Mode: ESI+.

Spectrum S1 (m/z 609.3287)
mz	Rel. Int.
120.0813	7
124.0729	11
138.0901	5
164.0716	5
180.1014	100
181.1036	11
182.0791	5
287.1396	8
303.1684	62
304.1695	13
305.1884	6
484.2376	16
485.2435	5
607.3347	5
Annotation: Ion C33H45N4O7+, likely [M+H]+ of C33H44N4O7; structure open. Confidence 0.83. Observed at 3.0 min.
Annotated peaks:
- 120.0813 = C8H10N+
- 124.0729 = C5H8N4+•
- 138.0901 = C8H12NO+
- 180.1014 = C10H14NO2+
- 287.1396 = C16H19N2O3+
- 303.1684 = C17H23N2O3+
- 305.1884 = C22H25O+
- 484.2376 = C30H32N2O4+•
Ranked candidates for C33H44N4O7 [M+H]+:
- CCC1=C(C)C(Cc2[nH]c(Cc3[nH]c(CC4NC(=O)C(C)=C4CCO)c(C)c3CCC(=O)O)c(CCC(=O)O)c2C)NC1=O 30%
- CC=C1C(=O)NC(Cc2[nH]c(Cc3[nH]c(=CC4NC(=O)C(C)C4CC)c(=CO)c3CCC(=O)O)c(CCC(=O)O)c2C)C1C 4%
- CCC1C(=O)NC(Cc2[nH]c(Cc3[nH]c(C=C4NC(=O)C(C)C4CC)c(C)c3CCC(=O)O)c(CCC(=O)O)c2C)C1=CO 4%
- not listed 62%

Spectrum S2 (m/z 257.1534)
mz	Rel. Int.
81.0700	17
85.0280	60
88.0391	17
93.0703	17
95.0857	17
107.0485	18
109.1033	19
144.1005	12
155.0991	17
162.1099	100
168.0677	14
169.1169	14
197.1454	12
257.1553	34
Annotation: Best ion formula, uncertain: C17H21O2+. A better scan would help confirm this. Some main peaks are unassigned, so the spectrum may be mixed. Observed at 3.0 min.

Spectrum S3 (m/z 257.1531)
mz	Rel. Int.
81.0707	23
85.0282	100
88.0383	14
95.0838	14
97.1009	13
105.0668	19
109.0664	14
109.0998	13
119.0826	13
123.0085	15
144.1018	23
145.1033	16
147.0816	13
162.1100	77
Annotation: Best ion formula, uncertain: C17H21O2+. A better scan would help confirm this. Some main peaks are unassigned, so the spectrum may be mixed. Observed at 3.1 min.

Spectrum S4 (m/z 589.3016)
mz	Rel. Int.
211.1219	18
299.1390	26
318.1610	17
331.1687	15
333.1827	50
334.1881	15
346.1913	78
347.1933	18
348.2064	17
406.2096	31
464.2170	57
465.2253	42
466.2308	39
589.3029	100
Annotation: Ion C33H41N4O6+, likely [M+H]+ of C33H40N4O6; structure open. Class: Tetrapyrroles and derivatives. Confidence 0.81. Observed at 3.1 min.
Annotated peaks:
- 211.1219 = C14H15N2+
- 299.1390 = C17H19N2O3+
- 331.1687 = C23H23O2+
- 333.1827 = C23H25O2+
- 346.1913 = C22H24N3O+
- 348.2064 = C22H26N3O+
- 406.2096 = C24H28N3O3+
- 465.2253 = C28H33O6+
- 466.2308 = C26H32N3O5+
- 589.3029 = precursor
Ranked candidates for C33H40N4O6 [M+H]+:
- CC=C1C(=CC2=NC(=Cc3[nH]c(CC4NC(=O)C(CC)=C4C)c(C)c3CCC(=O)O)C(CCC(=O)O)=C2C)NC(=O)C1C (in silico) 10%
- not listed 90%

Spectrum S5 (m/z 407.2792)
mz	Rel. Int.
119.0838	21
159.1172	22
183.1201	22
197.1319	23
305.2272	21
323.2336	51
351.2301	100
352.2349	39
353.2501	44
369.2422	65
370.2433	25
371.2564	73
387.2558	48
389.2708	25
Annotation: Ion formula C24H39O5+; adduct and structure open. Observed at 3.1 min.

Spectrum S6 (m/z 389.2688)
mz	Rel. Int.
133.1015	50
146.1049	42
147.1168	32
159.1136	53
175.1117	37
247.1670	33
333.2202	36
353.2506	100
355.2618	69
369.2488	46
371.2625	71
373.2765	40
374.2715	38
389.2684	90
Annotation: Ion formula C24H37O4+; adduct and structure open. Possibly formed in the source. Observed at 3.1 min.

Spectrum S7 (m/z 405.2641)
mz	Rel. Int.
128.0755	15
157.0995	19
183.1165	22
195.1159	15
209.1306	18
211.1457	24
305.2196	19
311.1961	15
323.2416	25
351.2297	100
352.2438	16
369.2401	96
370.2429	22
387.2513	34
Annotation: Ion C24H37O5+, likely [M+H]+ of C24H36O5; structure open. Class: Steroids and steroid derivatives. Confidence 0.71. Observed at 3.1 min.
Annotated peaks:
- 157.0995 = C12H13+
- 183.1165 = C14H15+
- 195.1159 = C15H15+
- 209.1306 = C16H17+
- 211.1457 = C16H19+
- 351.2297 = C24H31O2+ (loss of 3 H2O)
- 369.2401 = C24H33O3+ (loss of 2 H2O)
- 387.2513 = C24H35O4+ (loss of H2O)

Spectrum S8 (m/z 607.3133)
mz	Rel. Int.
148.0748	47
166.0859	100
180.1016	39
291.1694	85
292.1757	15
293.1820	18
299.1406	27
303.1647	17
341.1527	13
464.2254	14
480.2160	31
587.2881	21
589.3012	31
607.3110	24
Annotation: Ion C33H43N4O7+, likely [M+H]+ of C33H42N4O7; structure open. Confidence 0.74. Observed at 3.1 min.
Annotated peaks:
- 148.0748 = C9H10NO+
- 166.0859 = C9H12NO2+
- 180.1016 = C10H14NO2+
- 291.1694 = C16H23N2O3+
- 293.1820 = C11H25N4O5+
- 303.1647 = C12H23N4O5+
- 341.1527 = C24H21O2+
- 480.2160 = C31H30NO4+
- 589.3012 = C33H41N4O6+ (loss of H2O)
- 607.3110 = precursor

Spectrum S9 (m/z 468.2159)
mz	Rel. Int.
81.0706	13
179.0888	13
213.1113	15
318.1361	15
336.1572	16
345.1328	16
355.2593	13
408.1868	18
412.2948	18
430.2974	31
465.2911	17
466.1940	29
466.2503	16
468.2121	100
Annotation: Best ion formula, uncertain: C25H30N3O6+. A better scan would help confirm this. Observed at 3.1 min.

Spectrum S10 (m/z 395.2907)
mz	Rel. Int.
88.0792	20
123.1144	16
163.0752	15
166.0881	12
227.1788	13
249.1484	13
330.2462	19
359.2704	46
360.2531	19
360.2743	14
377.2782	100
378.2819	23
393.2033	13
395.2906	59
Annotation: Ion C22H39N2O4+, likely [M+H]+ of C22H38N2O4; structure open. A better scan would help confirm this. Confidence 0.73. Observed at 3.2 min.
Annotated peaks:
- 163.0752 = C10H11O2+
- 249.1484 = C15H21O3+
- 359.2704 = C22H35N2O2+ (loss of 2 H2O)
- 360.2531 = C22H34NO3+ (loss of H2O + NH3)
- 377.2782 = C22H37N2O3+ (loss of H2O)
- 395.2906 = precursor

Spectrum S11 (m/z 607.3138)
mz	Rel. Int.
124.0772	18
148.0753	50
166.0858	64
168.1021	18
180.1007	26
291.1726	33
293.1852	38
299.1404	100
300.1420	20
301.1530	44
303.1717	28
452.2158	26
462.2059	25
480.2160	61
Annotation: Ion C33H43N4O7+, likely [M+H]+ of C33H42N4O7; structure open. Class: Tetrapyrroles and derivatives. A better scan would help confirm this. Confidence 0.75. Observed at 3.2 min.
Annotated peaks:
- 148.0753 = C9H10NO+
- 166.0858 = C9H12NO2+
- 168.1021 = C9H14NO2+
- 180.1007 = C10H14NO2+
- 291.1726 = C21H23O+
- 293.1852 = C16H25N2O3+
- 301.1530 = C17H21N2O3+
- 452.2158 = C25H30N3O5+
- 462.2059 = C31H28NO3+
- 480.2160 = C31H30NO4+

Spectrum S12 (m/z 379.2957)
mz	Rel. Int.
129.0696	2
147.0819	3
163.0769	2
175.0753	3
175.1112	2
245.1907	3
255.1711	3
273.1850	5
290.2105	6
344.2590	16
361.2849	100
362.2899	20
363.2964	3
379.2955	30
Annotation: Ion C22H39N2O3+, likely [M+H]+ of C22H38N2O3; structure open. Confidence 0.79. Observed at 3.2 min.
Annotated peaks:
- 290.2105 = C18H28NO2+ (loss of C4H11NO)
- 344.2590 = C22H34NO2+ (loss of H2O + NH3)
- 361.2849 = C22H37N2O2+ (loss of H2O)
- 379.2955 = precursor

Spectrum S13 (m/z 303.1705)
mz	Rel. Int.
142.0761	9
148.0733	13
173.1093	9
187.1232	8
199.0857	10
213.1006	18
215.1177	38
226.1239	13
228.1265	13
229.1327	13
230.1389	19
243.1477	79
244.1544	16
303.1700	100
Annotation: Ion C17H23N2O3+, likely [M+H]+ of C17H22N2O3; structure open. Confidence 0.80. Observed at 3.2 min.
Annotated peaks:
- 142.0761 = C11H10+•
- 187.1232 = C12H15N2+
- 199.0857 = C12H11N2O+
- 213.1006 = C13H13N2O+ (loss of C4H10O2)
- 215.1177 = C13H15N2O+ (loss of C4H8O2)
- 228.1265 = C14H16N2O+•
- 229.1327 = C14H17N2O+ (loss of C3H6O2)
- 230.1389 = C14H18N2O+•
- 243.1477 = C15H19N2O+ (loss of C2H4O2)
- 244.1544 = C15H20N2O+•
- 303.1700 = precursor
Ranked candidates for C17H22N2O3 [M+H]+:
- CCC1=C(C)C(=O)NC1=Cc1[nH]c(C)c(CCC(=O)O)c1C 10%
- not listed 90%

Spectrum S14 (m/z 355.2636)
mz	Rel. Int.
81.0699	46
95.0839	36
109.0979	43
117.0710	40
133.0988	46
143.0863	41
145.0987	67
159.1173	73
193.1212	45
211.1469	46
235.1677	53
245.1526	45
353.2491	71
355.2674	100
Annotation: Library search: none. Formula: undetermined. Fragments with one fitting formula: 159.1173 C12H15+, 81.0699 C6H9+. Observed at 3.2 min.

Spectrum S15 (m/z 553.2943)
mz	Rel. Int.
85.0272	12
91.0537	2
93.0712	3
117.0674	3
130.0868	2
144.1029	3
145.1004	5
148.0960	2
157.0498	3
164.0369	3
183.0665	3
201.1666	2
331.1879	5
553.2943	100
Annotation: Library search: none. Formula: undetermined. Fragments with one fitting formula: 148.0960 C6H14NO3+, 145.1004 C11H13+, 130.0868 C6H12NO2+, 91.0537 C7H7+. Observed at 3.3 min.

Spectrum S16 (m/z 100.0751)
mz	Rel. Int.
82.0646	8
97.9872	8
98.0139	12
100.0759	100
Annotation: Ion C5H10NO+, likely [M+H]+ of C5H9NO; structure open. Observed at 3.3 min.

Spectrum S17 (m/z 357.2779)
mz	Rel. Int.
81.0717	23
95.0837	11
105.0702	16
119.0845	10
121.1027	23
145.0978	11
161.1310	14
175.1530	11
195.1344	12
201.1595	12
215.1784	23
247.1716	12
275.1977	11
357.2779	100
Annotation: Ion formula C24H37O2+; adduct and structure open. Observed at 3.4 min.

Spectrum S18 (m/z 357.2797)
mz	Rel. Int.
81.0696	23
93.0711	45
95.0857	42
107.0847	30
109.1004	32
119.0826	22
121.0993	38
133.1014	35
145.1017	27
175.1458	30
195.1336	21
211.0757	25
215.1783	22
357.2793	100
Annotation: Best ion formula, uncertain: C24H37O2+. Observed at 3.4 min.

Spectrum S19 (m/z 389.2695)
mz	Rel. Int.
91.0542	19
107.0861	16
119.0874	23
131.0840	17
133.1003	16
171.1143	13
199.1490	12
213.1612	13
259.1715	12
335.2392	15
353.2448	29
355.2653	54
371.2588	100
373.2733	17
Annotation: Tentatively 2b-Hydroxycholate, CC(CCC(=O)O)C1CCC2C3C(O)CC4CC(O)C(O)CC4(C)C3CC(O)C12C or a related isomer (C24H40O6, [M+H-2H2O]+). Class: Steroids and steroid derivatives. A better scan would help confirm this. Confidence 0.63. Observed at 3.5 min.
Annotated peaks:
- 91.0542 = C7H7+
- 107.0861 = C8H11+
- 131.0840 = C10H11+
- 133.1003 = C10H13+
- 353.2448 = C24H33O2+ (loss of 2 H2O)
- 371.2588 = C24H35O3+ (loss of H2O)

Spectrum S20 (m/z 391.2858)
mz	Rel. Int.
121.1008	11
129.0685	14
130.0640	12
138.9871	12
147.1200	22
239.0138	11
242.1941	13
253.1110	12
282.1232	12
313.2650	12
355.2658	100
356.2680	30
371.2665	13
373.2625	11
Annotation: Ion formula C24H39O4+; adduct and structure open. A better scan would help confirm this. Observed at 3.5 min.

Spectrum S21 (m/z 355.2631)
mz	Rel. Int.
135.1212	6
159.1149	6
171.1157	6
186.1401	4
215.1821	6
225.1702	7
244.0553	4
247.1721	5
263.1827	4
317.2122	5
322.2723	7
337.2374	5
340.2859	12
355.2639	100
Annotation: Best ion formula, uncertain: C24H35O2+. Possibly formed in the source. Observed at 3.5 min.

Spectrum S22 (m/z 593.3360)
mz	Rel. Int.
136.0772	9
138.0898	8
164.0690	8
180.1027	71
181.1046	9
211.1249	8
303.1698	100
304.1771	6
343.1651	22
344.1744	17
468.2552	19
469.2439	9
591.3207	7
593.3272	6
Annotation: Tentatively Urobilinogen, CCC1=C(C)C(Cc2[nH]c(Cc3[nH]c(CC4NC(=O)C(C)=C4CC)c(C)c3CCC(=O)O)c(CCC(=O)O)c2C)NC1=O (C33H44N4O6, [M+H]+). Class: Tetrapyrroles and derivatives. Confidence 0.68. Observed at 3.5 min.
Annotated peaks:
- 164.0690 = C9H10NO2+
- 303.1698 = C17H23N2O3+
- 343.1651 = C19H23N2O4+
- 344.1744 = C22H22N3O+
- 468.2552 = C31H34NO3+
Ranked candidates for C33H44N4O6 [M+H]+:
- Urobilinogen, CCC1=C(C)C(Cc2[nH]c(Cc3[nH]c(CC4NC(=O)C(C)=C4CC)c(C)c3CCC(=O)O)c(CCC(=O)O)c2C)NC1=O 68%
- CCC1=C(C)C(Cc2[nH]c(Cc3[nH]c(CC4NC(=O)C(CC)=C4C)c(C)c3CCC(=O)O)c(CCC(=O)O)c2C)NC1=O 6%
- not listed 26%

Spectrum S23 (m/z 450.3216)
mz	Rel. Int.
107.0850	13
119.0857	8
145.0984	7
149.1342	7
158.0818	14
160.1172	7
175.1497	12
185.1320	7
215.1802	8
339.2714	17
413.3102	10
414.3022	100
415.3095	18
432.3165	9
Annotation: Ion formula C26H44NO5+; adduct and structure open. Observed at 3.5 min.

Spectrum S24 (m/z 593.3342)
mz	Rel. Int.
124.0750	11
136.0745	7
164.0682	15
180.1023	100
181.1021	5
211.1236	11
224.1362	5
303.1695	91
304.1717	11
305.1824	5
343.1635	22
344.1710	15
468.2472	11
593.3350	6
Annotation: Tentatively Urobilinogen, CCC1=C(C)C(Cc2[nH]c(Cc3[nH]c(CC4NC(=O)C(C)=C4CC)c(C)c3CCC(=O)O)c(CCC(=O)O)c2C)NC1=O (C33H44N4O6, [M+H]+). Class: Tetrapyrroles and derivatives. Confidence 0.68. Observed at 3.5 min.
Annotated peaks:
- 124.0750 = C7H10NO+
- 136.0745 = C8H10NO+
- 180.1023 = C10H14NO2+
- 211.1236 = C14H15N2+
- 303.1695 = C17H23N2O3+
- 343.1635 = C19H23N2O4+
- 344.1710 = C19H24N2O4+•
- 468.2472 = C26H34N3O5+
- 593.3350 = precursor
Ranked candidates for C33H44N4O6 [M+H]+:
- Urobilinogen, CCC1=C(C)C(Cc2[nH]c(Cc3[nH]c(CC4NC(=O)C(C)=C4CC)c(C)c3CCC(=O)O)c(CCC(=O)O)c2C)NC1=O 68%
- CCC1=C(C)C(Cc2[nH]c(Cc3[nH]c(CC4NC(=O)C(CC)=C4C)c(C)c3CCC(=O)O)c(CCC(=O)O)c2C)NC1=O 6%
- not listed 26%

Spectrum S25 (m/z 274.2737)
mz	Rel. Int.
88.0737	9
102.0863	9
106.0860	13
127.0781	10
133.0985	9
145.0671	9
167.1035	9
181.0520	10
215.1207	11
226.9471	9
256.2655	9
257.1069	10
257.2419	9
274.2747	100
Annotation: Ion formula C16H36NO2+; adduct and structure open. Observed at 3.6 min.

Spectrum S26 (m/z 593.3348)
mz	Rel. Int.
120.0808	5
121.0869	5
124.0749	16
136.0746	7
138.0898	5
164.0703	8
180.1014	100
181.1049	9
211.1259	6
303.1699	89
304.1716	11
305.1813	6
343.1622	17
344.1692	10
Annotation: Tentatively Urobilinogen, CCC1=C(C)C(Cc2[nH]c(Cc3[nH]c(CC4NC(=O)C(C)=C4CC)c(C)c3CCC(=O)O)c(CCC(=O)O)c2C)NC1=O (C33H44N4O6, [M+H]+). Class: Tetrapyrroles and derivatives. Confidence 0.68. Observed at 3.6 min.
Annotated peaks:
- 120.0808 = C8H10N+
- 124.0749 = C7H10NO+
- 136.0746 = C8H10NO+
- 138.0898 = C8H12NO+
- 164.0703 = C9H10NO2+
- 180.1014 = C10H14NO2+
- 303.1699 = C17H23N2O3+
- 305.1813 = C12H25N4O5+
Ranked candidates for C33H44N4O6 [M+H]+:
- Urobilinogen, CCC1=C(C)C(Cc2[nH]c(Cc3[nH]c(CC4NC(=O)C(C)=C4CC)c(C)c3CCC(=O)O)c(CCC(=O)O)c2C)NC1=O 68%
- CCC1=C(C)C(Cc2[nH]c(Cc3[nH]c(CC4NC(=O)C(CC)=C4C)c(C)c3CCC(=O)O)c(CCC(=O)O)c2C)NC1=O 6%
- not listed 26%

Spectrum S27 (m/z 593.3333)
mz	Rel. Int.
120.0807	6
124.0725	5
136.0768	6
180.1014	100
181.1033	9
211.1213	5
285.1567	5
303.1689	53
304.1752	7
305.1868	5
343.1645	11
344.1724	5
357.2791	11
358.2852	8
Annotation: Tentatively Urobilinogen, CCC1=C(C)C(Cc2[nH]c(Cc3[nH]c(CC4NC(=O)C(C)=C4CC)c(C)c3CCC(=O)O)c(CCC(=O)O)c2C)NC1=O (C33H44N4O6, [M+H]+). Confidence 0.68. Observed at 3.6 min.
Annotated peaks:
- 120.0807 = C8H10N+
- 180.1014 = C10H14NO2+
- 211.1213 = C14H15N2+
- 303.1689 = C17H23N2O3+
- 343.1645 = C19H23N2O4+
- 344.1724 = C22H22N3O+
- 357.2791 = C24H37O2+
- 358.2852 = C22H36N3O+
Ranked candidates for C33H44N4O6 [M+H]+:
- Urobilinogen, CCC1=C(C)C(Cc2[nH]c(Cc3[nH]c(CC4NC(=O)C(C)=C4CC)c(C)c3CCC(=O)O)c(CCC(=O)O)c2C)NC1=O 68%
- CCC1=C(C)C(Cc2[nH]c(Cc3[nH]c(CC4NC(=O)C(CC)=C4C)c(C)c3CCC(=O)O)c(CCC(=O)O)c2C)NC1=O 6%
- not listed 26%

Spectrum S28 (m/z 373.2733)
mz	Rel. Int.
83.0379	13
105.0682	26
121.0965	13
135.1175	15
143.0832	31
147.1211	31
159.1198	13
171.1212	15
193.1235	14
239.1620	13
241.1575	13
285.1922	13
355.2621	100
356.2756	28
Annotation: Ion formula C24H37O3+; adduct and structure open. Some main peaks are unassigned, so the spectrum may be mixed. Observed at 3.6 min.

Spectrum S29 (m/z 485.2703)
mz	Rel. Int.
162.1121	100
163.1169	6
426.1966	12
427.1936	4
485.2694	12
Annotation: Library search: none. Formula candidates: C20H41N2O11+ (score 0.17, explains 72%). Neutral losses: C3H9N to 426.1966. Observed at 3.7 min.

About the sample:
Organism or sample type: Homo sapiens
Instrument: maXis
Extract: methanol-water (1:1)
Material: feces
Clinical group: liver cirrhosis
Method: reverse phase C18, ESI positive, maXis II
Dataset: twin study
MassIVE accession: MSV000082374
